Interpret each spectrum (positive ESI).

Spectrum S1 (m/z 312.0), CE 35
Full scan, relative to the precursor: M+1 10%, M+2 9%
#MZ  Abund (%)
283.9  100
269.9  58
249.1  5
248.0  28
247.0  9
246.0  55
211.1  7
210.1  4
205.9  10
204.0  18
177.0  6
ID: Reads as inorganic or metal-containing ion. A better scan would help confirm this. Confidence 0.78. Retention 5.7 min.

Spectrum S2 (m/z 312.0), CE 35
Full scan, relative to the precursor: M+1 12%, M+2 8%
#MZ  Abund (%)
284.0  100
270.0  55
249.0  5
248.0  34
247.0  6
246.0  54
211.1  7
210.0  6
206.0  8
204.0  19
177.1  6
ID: Reads as inorganic or metal-containing ion. A better scan would help confirm this. Confidence 0.78. Retention 5.8 min.

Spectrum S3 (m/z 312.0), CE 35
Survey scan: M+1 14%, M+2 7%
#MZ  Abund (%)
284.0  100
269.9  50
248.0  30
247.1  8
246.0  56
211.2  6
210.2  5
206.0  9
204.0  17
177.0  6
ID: Reads as inorganic or metal-containing ion. A better scan would help confirm this. Confidence 0.78. Retention 5.8 min.

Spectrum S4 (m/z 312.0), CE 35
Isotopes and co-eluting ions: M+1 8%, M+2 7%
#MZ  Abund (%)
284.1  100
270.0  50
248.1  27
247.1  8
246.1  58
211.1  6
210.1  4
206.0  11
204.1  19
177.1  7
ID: Reads as inorganic or metal-containing ion. A better scan would help confirm this. Confidence 0.78. Retention 5.9 min.

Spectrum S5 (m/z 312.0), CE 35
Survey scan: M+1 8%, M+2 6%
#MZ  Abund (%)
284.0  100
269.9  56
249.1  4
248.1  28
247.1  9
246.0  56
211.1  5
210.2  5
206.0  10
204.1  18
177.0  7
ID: Reads as inorganic or metal-containing ion. A better scan would help confirm this. Confidence 0.78. Retention 5.9 min.

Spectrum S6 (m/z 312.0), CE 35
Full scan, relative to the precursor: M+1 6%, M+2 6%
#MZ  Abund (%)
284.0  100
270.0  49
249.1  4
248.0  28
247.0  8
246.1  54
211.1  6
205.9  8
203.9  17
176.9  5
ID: Reads as inorganic or metal-containing ion. A better scan would help confirm this. Confidence 0.78. Retention 5.9 min.

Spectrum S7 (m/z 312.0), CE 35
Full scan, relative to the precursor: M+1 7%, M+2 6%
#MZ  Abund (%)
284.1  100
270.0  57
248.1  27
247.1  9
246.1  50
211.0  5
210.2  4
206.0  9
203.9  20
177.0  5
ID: Reads as inorganic or metal-containing ion. A better scan would help confirm this. Confidence 0.78. Retention 5.9 min.

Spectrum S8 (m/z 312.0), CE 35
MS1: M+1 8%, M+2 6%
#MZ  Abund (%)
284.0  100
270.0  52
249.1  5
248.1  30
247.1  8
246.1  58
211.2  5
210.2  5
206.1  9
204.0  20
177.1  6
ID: Reads as inorganic or metal-containing ion. A better scan would help confirm this. Confidence 0.78. Retention 6.0 min.

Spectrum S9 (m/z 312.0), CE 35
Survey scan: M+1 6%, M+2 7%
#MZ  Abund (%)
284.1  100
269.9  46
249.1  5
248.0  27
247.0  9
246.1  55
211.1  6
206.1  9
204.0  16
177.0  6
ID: Reads as inorganic or metal-containing ion. A better scan would help confirm this. Confidence 0.78. Retention 6.0 min.

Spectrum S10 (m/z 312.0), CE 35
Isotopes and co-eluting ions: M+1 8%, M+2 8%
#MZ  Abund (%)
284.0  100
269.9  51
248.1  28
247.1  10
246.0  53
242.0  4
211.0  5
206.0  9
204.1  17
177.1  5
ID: Reads as inorganic or metal-containing ion. A better scan would help confirm this. Confidence 0.78. Retention 6.0 min.

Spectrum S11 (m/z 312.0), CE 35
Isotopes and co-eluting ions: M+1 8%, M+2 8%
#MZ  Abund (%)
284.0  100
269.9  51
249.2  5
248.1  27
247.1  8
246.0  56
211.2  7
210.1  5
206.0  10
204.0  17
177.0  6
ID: Reads as inorganic or metal-containing ion. A better scan would help confirm this. Confidence 0.78. Retention 6.1 min.

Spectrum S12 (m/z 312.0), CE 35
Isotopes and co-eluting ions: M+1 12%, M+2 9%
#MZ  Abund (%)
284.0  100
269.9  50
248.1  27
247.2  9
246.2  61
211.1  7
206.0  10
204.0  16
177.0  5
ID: Reads as inorganic or metal-containing ion. A better scan would help confirm this. Confidence 0.78. Retention 6.1 min.

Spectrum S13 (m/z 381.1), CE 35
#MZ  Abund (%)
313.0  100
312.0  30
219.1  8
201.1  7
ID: Reads as inorganic or metal-containing ion. A better scan would help confirm this. Confidence 0.78. Retention 6.4 min.

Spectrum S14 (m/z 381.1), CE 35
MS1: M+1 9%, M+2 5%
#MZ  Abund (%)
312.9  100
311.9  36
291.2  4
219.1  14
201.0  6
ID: Reads as inorganic or metal-containing ion. A better scan would help confirm this. Confidence 0.78. Retention 6.4 min.

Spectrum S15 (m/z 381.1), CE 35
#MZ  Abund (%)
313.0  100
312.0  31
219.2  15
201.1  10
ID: Reads as inorganic or metal-containing ion. A better scan would help confirm this. Confidence 0.78. Retention 6.5 min.

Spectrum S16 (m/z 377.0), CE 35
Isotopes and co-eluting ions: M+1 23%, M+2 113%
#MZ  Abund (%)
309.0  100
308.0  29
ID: Reads as inorganic or metal-containing ion. Confidence 0.65. Retention 7.2 min.

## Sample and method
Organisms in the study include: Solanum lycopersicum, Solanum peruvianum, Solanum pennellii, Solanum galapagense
Acquired on: LTQ-FT (Thermo Fisher Scientific)
Run details: organism: Solanum peruvianum; cultivar: LA0372; tissue: fruit
Project: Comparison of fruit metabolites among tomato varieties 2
